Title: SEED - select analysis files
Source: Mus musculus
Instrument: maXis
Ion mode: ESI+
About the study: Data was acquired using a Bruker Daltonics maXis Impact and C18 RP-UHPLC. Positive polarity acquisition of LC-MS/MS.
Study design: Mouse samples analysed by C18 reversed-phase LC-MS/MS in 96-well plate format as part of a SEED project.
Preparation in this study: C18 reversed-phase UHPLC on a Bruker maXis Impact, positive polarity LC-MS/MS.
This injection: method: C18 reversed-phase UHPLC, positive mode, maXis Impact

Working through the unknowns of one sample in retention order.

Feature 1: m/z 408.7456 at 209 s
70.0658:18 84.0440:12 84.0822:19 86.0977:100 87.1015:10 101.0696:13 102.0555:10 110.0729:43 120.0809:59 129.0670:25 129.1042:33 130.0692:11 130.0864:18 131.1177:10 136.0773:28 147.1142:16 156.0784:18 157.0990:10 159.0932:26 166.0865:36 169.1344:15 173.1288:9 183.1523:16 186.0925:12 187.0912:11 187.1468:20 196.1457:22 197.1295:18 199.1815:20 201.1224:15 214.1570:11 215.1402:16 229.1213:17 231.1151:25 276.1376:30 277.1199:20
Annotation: By mass alone: 129.1042 C6H13N2O+, 102.0555 C4H8NO2+, 86.0977 C5H12N+, 84.0822 C5H10N+, 70.0658 C4H8N+.

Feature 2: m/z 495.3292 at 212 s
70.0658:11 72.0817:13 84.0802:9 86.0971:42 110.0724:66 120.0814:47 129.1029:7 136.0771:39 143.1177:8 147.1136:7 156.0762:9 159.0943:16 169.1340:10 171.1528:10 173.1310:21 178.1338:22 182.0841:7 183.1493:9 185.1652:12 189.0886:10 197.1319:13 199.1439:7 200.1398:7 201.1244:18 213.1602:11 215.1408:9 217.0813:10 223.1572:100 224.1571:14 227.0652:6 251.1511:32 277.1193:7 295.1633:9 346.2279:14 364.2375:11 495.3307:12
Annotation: C24H43N6O5+; most likely C24H42N6O5 as [M+H]+. No structure assigned. (p = 0.81).
Assigned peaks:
- 495.3307 = C24H43N6O5+ (precursor)
- 277.1193 = C14H17N2O4+
- 251.1511 = C12H19N4O2+
- 215.1408 = C10H19N2O3+
- 213.1602 = C11H21N2O2+
- 201.1244 = C9H17N2O3+
- 200.1398 = C9H18N3O2+
- 185.1652 = C10H21N2O+
- 183.1493 = C10H19N2O+
- 178.1338 = C10H16N3+
- 173.1310 = C8H17N2O2+
- 169.1340 = C9H17N2O+
- 147.1136 = C6H15N2O2+
- 136.0771 = C8H10NO+
- 129.1029 = C6H13N2O+
- 120.0814 = C8H10N+
- 110.0724 = C5H8N3+
- 86.0971 = C5H12N+
- 84.0802 = C5H10N+
- 72.0817 = C4H10N+
- 70.0658 = C4H8N+

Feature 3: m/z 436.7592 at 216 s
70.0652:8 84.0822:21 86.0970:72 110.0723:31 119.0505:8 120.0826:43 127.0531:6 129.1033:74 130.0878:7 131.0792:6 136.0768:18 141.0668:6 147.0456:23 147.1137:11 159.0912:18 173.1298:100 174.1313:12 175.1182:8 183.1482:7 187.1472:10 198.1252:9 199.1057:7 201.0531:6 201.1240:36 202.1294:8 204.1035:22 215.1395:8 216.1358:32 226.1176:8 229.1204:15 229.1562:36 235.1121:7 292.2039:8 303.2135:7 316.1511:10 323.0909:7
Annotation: By mass alone: 120.0826 C8H10N+, 86.0970 C5H12N+, 84.0822 C5H10N+, 70.0652 C4H8N+.
